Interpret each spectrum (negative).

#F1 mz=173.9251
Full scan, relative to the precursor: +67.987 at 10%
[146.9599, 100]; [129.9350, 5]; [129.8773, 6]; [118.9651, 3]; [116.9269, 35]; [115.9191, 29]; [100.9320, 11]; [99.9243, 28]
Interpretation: Likely inorganic or metal-containing ion. It comes off at 1.8 min. CE 21.5.

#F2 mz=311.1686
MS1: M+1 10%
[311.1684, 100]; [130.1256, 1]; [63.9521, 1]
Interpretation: Best ion formula, uncertain: C17H27O3S-. A better scan would help confirm this. It comes off at 1.8 min. CE 21.5.

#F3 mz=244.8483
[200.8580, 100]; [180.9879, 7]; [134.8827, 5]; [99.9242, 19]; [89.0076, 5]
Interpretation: Likely inorganic or metal-containing ion. A better scan would help confirm this. It comes off at 1.8 min. CE 21.5.

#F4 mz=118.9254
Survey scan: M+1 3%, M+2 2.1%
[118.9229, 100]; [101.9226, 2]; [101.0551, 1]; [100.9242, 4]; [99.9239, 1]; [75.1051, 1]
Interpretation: Likely inorganic or metal-containing ion. It comes off at 1.9 min. CE 21.5.

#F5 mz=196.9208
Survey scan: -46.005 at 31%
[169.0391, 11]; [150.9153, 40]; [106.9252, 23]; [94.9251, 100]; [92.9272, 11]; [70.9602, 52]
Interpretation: Likely inorganic or metal-containing ion. It comes off at 1.8 min. CE 21.5.

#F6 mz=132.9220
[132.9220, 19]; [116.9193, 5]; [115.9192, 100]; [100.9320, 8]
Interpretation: Likely inorganic or metal-containing ion. A better scan would help confirm this. It comes off at 1.8 min. CE 21.5.

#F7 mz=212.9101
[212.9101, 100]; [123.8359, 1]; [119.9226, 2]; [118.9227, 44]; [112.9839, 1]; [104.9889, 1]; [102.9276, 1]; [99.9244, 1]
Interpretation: Likely inorganic or metal-containing ion. It comes off at 1.9 min. CE 21.5.

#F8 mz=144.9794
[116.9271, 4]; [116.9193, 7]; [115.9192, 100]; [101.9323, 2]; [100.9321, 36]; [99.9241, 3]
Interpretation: Likely inorganic or metal-containing ion. The spectrum may be mixed. It comes off at 1.8 min. CE 21.5.

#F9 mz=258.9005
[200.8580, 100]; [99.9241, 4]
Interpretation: Likely inorganic or metal-containing ion. A better scan would help confirm this. It comes off at 1.9 min. CE 21.5.

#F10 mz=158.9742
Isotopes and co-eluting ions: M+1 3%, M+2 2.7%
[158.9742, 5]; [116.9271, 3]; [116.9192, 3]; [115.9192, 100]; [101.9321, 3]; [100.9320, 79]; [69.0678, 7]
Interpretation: Likely inorganic or metal-containing ion. It comes off at 1.8 min. CE 21.5.

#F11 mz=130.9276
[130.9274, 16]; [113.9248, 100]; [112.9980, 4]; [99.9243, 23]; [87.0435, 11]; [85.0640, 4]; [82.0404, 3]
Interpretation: Likely inorganic or metal-containing ion. It comes off at 1.8 min. CE 21.5.

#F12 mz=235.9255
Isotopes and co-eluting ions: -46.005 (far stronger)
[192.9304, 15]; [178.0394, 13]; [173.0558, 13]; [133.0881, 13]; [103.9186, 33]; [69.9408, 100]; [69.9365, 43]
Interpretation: Likely inorganic or metal-containing ion. It comes off at 1.8 min. CE 21.5.

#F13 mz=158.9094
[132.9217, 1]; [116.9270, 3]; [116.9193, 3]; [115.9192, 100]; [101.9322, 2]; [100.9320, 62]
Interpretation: Likely inorganic or metal-containing ion. The spectrum may be mixed. It comes off at 1.8 min. CE 21.5.

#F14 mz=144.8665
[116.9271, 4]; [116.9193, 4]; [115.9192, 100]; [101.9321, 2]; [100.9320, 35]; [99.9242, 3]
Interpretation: Likely inorganic or metal-containing ion. The spectrum may be mixed. It comes off at 1.8 min. CE 21.5.

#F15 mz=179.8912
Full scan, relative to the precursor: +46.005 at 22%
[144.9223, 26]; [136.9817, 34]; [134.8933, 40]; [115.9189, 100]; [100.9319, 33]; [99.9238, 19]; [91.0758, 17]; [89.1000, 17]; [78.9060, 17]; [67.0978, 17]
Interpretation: Likely inorganic or metal-containing ion. It comes off at 1.8 min. CE 21.5.

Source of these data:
Sample origin: Solanum lycopersicum
Instrument: Thermo Q Exactive Plus Orbitrap
Treatment: hypoxia (48 h waterlogging)
Extract: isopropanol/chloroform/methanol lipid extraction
Material: roots
Strain: Moneymaker
Method: C30 reversed phase, negative mode
This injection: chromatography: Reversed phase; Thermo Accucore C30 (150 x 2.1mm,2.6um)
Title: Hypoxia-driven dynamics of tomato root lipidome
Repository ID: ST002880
